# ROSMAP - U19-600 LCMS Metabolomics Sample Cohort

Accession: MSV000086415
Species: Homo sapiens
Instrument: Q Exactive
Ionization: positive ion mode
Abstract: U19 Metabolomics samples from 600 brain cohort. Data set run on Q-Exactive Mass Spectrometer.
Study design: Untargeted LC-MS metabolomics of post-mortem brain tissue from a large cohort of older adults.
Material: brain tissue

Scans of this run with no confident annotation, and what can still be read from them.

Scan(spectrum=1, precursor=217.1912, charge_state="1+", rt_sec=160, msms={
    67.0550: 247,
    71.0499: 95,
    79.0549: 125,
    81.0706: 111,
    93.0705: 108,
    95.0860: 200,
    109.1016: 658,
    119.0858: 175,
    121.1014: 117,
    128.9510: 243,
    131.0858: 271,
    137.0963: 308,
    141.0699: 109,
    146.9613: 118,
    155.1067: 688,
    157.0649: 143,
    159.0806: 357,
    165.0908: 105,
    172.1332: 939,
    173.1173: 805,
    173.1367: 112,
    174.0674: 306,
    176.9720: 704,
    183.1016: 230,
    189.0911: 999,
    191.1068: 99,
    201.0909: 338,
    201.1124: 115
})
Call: Ion formula probably C11H25N2O2+. Another ion of the same compound would help confirm this. Much of the strong signal is not assigned to this ion.

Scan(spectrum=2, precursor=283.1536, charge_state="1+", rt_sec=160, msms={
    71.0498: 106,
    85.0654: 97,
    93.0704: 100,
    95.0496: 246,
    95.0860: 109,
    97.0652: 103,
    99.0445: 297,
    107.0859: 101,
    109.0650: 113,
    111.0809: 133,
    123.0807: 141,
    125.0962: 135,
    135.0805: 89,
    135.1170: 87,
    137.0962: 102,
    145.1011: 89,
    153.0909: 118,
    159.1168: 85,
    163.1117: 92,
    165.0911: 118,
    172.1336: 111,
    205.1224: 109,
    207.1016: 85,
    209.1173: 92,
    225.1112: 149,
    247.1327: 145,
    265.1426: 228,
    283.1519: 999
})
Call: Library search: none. Formula: undetermined. Mass differences fit H2O to 265.1426, 2 H2O to 247.1327, C6H10O4 to 137.0962. Low-mass fragments fit 172.1336 C9H18NO2+, 159.1168 C12H15+, 137.0962 C9H13O+, 135.1170 C10H15+, 135.0805 C9H11O+, 125.0962 C8H13O+, 123.0807 C8H11O+, 111.0809 C7H11O+, 109.0650 C7H9O+, 107.0859 C8H11+, 99.0445 C5H7O2+, 97.0652 C6H9O+, 95.0860 C7H11+, 95.0496 C6H7O+, 93.0704 C7H9+, 85.0654 C5H9O+, 71.0498 C4H7O+.

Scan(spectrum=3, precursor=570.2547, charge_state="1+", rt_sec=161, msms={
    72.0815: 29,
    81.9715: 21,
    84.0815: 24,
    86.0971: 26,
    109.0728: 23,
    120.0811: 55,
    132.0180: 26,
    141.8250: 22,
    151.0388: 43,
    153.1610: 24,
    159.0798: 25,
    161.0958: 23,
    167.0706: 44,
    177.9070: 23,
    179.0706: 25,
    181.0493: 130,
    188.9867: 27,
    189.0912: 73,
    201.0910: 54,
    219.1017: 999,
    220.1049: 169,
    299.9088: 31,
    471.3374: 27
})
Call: [M+NH4]+ of C27H36O12; a weak lead is 5'-Methoxyisolariciresinol 3alpha-O-beta-glucopyranoside, COc1cc2c(cc1O)C(c1cc(OC)c(O)c(OC)c1)C(COC1OC(CO)C(O)C(O)C1O)C(CO)C2 or something close to it. Likely class: Lignan glycosides.
Fragment ions: 219.1017 C13H15O3+; 201.0910 C13H13O2+; 189.0912 C12H13O2+; 181.0493 C9H9O4+; 167.0706 C9H11O3+; 151.0388 C8H7O3+
Ranked candidates for C27H36O12 [M+NH4]+: 5'-Methoxyisolariciresinol 3alpha-O-beta-glucopyranoside, COc1cc2c(cc1O)C(c1cc(OC)c(O)c(OC)c1)C(COC1OC(CO)C(O)C(O)C1O)C(CO)C2: 17%; Lyoniside, COc1cc(C2c3c(cc(OC)c(O)c3OC)CC(CO)C2COC2OCC(O)C(O)C2O)cc(OC)c1O: 13%; other: 70%

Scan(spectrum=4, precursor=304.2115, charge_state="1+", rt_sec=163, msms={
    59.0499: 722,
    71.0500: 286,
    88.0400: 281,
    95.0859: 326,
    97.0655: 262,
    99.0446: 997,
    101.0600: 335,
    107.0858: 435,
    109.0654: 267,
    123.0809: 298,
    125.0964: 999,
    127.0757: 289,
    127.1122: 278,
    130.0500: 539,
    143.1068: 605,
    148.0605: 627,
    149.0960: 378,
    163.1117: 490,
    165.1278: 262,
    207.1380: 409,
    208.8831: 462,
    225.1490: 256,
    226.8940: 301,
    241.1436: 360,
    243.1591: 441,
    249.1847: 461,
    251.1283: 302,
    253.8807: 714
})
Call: Ion formula probably C15H30NO5+.
Fragment ions: 243.1591 C13H23O4+ loss of C2H7NO; 241.1436 C13H21O4+ loss of C2H9NO; 225.1490 C13H21O3+ loss of C2H9NO2; 207.1380 C13H19O2+ loss of C2H11NO3; 165.1278 C11H17O+; 163.1117 C11H15O+; 149.0960 C10H13O+; 143.1068 C8H15O2+; 127.1122 C8H15O+; 127.0757 C7H11O2+; 125.0964 C8H13O+; 123.0809 C8H11O+; 109.0654 C7H9O+; 107.0858 C8H11+; 101.0600 C5H9O2+; 99.0446 C5H7O2+; 97.0655 C6H9O+; 95.0859 C7H11+; 71.0500 C4H7O+; 59.0499 C3H7O+

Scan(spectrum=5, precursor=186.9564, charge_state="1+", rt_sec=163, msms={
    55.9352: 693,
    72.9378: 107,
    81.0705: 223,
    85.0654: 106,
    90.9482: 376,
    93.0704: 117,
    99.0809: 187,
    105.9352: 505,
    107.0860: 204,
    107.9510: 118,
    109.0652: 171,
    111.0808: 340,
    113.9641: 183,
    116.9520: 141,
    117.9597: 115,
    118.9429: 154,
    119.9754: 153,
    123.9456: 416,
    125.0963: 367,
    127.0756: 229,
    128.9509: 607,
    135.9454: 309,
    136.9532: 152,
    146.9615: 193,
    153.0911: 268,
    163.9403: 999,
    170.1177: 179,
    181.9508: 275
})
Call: Reads as inorganic or metal-containing ion.

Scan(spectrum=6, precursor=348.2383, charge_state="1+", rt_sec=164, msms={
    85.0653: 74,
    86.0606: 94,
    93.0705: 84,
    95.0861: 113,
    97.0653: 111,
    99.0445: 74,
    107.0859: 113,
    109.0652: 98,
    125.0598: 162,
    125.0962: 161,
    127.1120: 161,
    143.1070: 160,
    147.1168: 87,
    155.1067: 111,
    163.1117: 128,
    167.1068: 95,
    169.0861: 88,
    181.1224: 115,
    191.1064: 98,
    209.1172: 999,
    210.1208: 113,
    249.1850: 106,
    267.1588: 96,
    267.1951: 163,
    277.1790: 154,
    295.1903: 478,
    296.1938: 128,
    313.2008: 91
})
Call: Ion C17H34NO6+, likely [M+NH4]+ of C17H30O6; structure open.
Fragment ions: 295.1903 C17H27O4+ loss of 2 H2O + NH3; 249.1850 C16H25O2+ loss of CH9NO4; 191.1064 C12H15O2+; 181.1224 C11H17O2+; 169.0861 C9H13O3+; 167.1068 C10H15O2+; 163.1117 C11H15O+; 155.1067 C9H15O2+; 147.1168 C11H15+; 143.1070 C8H15O2+; 127.1120 C8H15O+; 125.0962 C8H13O+; 125.0598 C7H9O2+; 109.0652 C7H9O+; 107.0859 C8H11+; 99.0445 C5H7O2+; 97.0653 C6H9O+; 95.0861 C7H11+; 93.0705 C7H9+; 85.0653 C5H9O+

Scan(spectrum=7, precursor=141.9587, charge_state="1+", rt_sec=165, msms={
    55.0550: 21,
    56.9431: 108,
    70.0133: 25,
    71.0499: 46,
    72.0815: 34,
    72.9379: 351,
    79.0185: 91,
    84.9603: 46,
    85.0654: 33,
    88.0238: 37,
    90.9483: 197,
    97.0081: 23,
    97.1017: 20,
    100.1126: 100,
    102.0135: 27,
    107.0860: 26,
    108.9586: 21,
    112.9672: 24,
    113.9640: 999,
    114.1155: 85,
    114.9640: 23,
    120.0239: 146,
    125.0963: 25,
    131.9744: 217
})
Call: Reads as inorganic or metal-containing ion.

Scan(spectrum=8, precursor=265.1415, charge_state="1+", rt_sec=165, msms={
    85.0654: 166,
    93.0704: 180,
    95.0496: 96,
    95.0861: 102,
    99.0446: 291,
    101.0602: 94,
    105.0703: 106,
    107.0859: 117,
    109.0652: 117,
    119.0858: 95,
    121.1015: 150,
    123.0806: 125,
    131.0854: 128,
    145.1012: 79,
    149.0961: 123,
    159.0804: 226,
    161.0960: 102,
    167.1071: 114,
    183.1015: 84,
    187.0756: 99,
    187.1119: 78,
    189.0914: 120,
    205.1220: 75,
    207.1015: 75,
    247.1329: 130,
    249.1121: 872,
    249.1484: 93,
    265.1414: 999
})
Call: Ion formula probably C13H22NaO4+. Another ion of the same compound would help confirm this.
Fragment ions: 265.1414 precursor; 205.1220 C13H17O2+ loss of H5NaO2; 187.1119 C13H15O+ loss of H7NaO3; 183.1015 C10H15O3+ loss of C3H7NaO; 167.1071 C10H15O2+ loss of C3H7NaO2; 161.0960 C11H13O+; 159.0804 C11H11O+; 149.0961 C10H13O+; 145.1012 C11H13+; 131.0854 C10H11+; 123.0806 C8H11O+; 121.1015 C9H13+; 119.0858 C9H11+; 109.0652 C7H9O+; 107.0859 C8H11+; 105.0703 C8H9+; 101.0602 C5H9O2+; 99.0446 C5H7O2+; 95.0861 C7H11+; 95.0496 C6H7O+; 93.0704 C7H9+; 85.0654 C5H9O+

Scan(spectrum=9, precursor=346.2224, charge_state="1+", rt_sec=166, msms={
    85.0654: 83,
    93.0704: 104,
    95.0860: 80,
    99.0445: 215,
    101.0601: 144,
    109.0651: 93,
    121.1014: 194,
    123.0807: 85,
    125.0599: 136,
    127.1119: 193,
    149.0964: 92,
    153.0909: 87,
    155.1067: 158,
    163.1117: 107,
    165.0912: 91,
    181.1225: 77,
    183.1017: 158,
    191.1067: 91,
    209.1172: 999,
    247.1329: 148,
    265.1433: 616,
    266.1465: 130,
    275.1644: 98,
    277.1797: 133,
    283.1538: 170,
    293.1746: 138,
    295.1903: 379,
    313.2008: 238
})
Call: Ion C17H32NO6+, likely [M+NH4]+ of C17H28O6; structure open.

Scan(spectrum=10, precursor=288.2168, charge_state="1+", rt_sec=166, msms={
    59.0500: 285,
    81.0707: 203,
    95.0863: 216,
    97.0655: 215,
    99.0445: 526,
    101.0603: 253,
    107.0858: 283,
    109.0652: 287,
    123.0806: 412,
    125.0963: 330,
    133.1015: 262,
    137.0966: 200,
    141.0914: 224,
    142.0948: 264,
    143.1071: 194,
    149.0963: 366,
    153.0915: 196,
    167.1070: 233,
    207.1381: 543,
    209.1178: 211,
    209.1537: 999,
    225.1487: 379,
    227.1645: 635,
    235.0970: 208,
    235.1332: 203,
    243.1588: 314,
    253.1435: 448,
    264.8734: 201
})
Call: Ion formula probably C15H30NO4+.
Fragment ions: 243.1588 C13H23O4+ loss of C2H7N; 227.1645 C13H23O3+ loss of C2H7NO; 225.1487 C13H21O3+ loss of C2H9NO; 209.1537 C13H21O2+ loss of C2H9NO2; 207.1381 C13H19O2+ loss of C2H11NO2; 153.0915 C9H13O2+; 149.0963 C10H13O+; 143.1071 C8H15O2+; 141.0914 C8H13O2+; 137.0966 C9H13O+; 133.1015 C10H13+; 125.0963 C8H13O+; 123.0806 C8H11O+; 109.0652 C7H9O+; 107.0858 C8H11+; 101.0603 C5H9O2+; 99.0445 C5H7O2+; 97.0655 C6H9O+; 95.0863 C7H11+; 81.0707 C6H9+; 59.0500 C3H7O+

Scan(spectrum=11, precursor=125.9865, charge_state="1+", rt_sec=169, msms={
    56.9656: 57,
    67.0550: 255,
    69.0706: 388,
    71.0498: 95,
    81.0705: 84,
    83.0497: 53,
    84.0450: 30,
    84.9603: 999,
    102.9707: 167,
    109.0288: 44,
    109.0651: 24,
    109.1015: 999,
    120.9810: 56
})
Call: Probably not a sample metabolite as such: calcium adduct ion, CaC3H4NO2+.

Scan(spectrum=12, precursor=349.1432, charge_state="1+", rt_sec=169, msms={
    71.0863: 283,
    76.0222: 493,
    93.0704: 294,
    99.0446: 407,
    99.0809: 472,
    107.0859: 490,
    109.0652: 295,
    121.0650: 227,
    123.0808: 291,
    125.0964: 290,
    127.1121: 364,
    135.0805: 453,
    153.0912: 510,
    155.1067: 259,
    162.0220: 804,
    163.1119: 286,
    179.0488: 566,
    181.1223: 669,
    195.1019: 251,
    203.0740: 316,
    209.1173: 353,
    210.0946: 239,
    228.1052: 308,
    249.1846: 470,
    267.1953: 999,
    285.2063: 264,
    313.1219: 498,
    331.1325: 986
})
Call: Ion C14H25N2O6S+, likely [M+H]+ of C14H24N2O6S; structure open. A better scan would help confirm this.
Fragment ions: 331.1325 C14H23N2O5S+ loss of H2O; 313.1219 C14H21N2O4S+ loss of 2 H2O; 228.1052 C11H18NO2S+; 210.0946 C11H16NOS+; 209.1173 C12H17O3+; 203.0740 C9H15O3S+; 195.1019 C11H15O3+; 181.1223 C11H17O2+; 163.1119 C11H15O+; 162.0220 C5H8NO3S+; 155.1067 C9H15O2+; 153.0912 C9H13O2+; 135.0805 C9H11O+; 127.1121 C8H15O+; 125.0964 C8H13O+; 123.0808 C8H11O+; 121.0650 C8H9O+; 109.0652 C7H9O+; 107.0859 C8H11+; 99.0809 C6H11O+; 99.0446 C5H7O2+; 93.0704 C7H9+; 76.0222 C2H6NS+; 71.0863 C5H11+

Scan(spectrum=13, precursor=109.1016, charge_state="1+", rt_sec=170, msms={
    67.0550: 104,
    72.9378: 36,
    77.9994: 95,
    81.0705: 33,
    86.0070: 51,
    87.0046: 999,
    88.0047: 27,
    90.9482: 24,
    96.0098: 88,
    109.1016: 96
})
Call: Ion formula C8H13+; adduct and structure open. A better scan would help confirm this. Much of the strong signal is not assigned to this ion.

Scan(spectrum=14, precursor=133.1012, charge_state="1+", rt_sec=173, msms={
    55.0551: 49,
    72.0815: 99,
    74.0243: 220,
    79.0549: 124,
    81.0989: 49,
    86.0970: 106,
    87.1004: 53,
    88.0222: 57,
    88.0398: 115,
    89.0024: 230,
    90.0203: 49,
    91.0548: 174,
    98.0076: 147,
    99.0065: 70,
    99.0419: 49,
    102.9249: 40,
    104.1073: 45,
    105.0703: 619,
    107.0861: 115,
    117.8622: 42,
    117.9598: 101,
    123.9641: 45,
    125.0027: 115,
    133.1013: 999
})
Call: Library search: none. Formula: undetermined. Mass differences fit C2H4 to 105.0703, C3H6 to 91.0548. Low-mass fragments fit 107.0861 C8H11+, 105.0703 C8H9+, 91.0548 C7H7+, 79.0549 C6H7+.

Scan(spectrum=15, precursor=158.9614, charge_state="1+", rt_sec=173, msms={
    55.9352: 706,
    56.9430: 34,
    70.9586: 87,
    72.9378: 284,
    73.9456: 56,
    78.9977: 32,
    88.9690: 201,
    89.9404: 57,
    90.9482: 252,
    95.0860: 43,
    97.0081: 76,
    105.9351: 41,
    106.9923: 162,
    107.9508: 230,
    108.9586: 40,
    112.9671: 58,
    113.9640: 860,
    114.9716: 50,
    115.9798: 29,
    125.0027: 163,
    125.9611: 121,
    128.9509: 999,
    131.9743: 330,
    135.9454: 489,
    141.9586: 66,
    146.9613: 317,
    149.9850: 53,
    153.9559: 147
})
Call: Reads as inorganic or metal-containing ion.

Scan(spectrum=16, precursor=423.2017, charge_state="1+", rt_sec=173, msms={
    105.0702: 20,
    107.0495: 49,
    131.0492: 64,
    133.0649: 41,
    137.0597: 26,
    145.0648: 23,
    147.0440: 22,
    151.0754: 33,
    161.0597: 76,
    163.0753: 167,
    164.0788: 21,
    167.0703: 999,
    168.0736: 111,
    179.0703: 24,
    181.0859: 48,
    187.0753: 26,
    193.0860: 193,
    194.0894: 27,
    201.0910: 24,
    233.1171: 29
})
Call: Tentatively 5,5'-Dimethoxysecoisolariciresinol, COc1cc(CC(CO)C(CO)Cc2cc(OC)c(O)c(OC)c2)cc(OC)c1O (C22H30O8, [M+H]+).
Fragment ions: 193.0860 C11H13O3+; 181.0859 C10H13O3+; 167.0703 C9H11O3+; 163.0753 C10H11O2+; 161.0597 C10H9O2+; 133.0649 C9H9O+; 131.0492 C9H7O+; 107.0495 C7H7O+
Ranked candidates for C22H30O8 [M+H]+: 5,5'-Dimethoxysecoisolariciresinol, COc1cc(CC(CO)C(CO)Cc2cc(OC)c(O)c(OC)c2)cc(OC)c1O: 56%; COc1cc(CC(O)C(O)CC(O)CCc2cc(OC)c(O)c(OC)c2)ccc1O: 4%; other: 40%

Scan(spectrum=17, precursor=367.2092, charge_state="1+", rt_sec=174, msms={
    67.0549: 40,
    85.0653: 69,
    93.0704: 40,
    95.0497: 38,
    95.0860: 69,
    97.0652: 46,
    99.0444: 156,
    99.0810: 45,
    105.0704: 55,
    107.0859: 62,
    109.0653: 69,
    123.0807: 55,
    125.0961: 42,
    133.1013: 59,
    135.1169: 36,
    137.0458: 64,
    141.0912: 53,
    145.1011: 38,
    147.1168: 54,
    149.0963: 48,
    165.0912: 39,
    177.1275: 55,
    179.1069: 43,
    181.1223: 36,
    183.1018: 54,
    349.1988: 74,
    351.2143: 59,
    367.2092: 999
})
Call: Ion formula probably C18H32NaO6+.
Fragment ions: 367.2092 precursor; 349.1988 C18H30NaO5+ loss of H2O; 183.1018 C10H15O3+; 181.1223 C11H17O2+; 179.1069 C11H15O2+; 177.1275 C12H17O+; 165.0912 C10H13O2+; 149.0963 C10H13O+; 147.1168 C11H15+; 145.1011 C11H13+; 141.0912 C8H13O2+; 137.0458 C4H9O5+; 135.1169 C10H15+; 133.1013 C10H13+; 125.0961 C8H13O+; 123.0807 C8H11O+; 109.0653 C7H9O+; 107.0859 C8H11+; 105.0704 C8H9+; 99.0810 C6H11O+; 99.0444 C5H7O2+; 97.0652 C6H9O+; 95.0860 C7H11+; 95.0497 C6H7O+; 93.0704 C7H9+; 85.0653 C5H9O+; 67.0549 C5H7+

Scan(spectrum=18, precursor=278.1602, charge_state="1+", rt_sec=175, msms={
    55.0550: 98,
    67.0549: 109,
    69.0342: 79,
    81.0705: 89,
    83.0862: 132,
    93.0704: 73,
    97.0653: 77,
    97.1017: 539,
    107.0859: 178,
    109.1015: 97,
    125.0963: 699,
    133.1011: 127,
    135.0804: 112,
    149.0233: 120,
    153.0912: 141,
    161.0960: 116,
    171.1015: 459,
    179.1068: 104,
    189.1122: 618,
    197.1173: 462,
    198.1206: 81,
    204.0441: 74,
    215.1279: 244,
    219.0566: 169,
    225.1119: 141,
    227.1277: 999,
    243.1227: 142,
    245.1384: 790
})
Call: Ion formula probably C12H24NO6+.
Fragment ions: 243.1227 C12H19O5+ loss of H2O + NH3; 225.1119 C12H17O4+ loss of 2 H2O + NH3; 215.1279 C11H19O4+ loss of CH5NO2; 197.1173 C11H17O3+ loss of CH7NO3; 189.1122 C9H17O4+ loss of C3H7NO2; 179.1068 C11H15O2+ loss of CH9NO4; 171.1015 C9H15O3+; 161.0960 C11H13O+; 153.0912 C9H13O2+; 149.0233 C8H5O3+; 135.0804 C9H11O+; 133.1011 C10H13+; 125.0963 C8H13O+; 109.1015 C8H13+; 107.0859 C8H11+; 97.1017 C7H13+; 97.0653 C6H9O+; 93.0704 C7H9+; 83.0862 C6H11+; 81.0705 C6H9+; 69.0342 C4H5O+; 67.0549 C5H7+; 55.0550 C4H7+

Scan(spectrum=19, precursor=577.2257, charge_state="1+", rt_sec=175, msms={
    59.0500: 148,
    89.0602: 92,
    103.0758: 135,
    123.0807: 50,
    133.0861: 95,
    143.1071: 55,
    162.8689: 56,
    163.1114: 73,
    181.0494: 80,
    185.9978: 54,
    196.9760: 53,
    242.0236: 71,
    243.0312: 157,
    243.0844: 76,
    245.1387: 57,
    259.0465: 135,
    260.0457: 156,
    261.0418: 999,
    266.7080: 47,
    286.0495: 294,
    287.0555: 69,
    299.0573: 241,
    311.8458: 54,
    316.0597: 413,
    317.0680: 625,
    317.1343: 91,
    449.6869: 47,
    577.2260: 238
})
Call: Ion formula C27H38NaO12+; adduct and structure open. Another ion of the same compound would help confirm this.
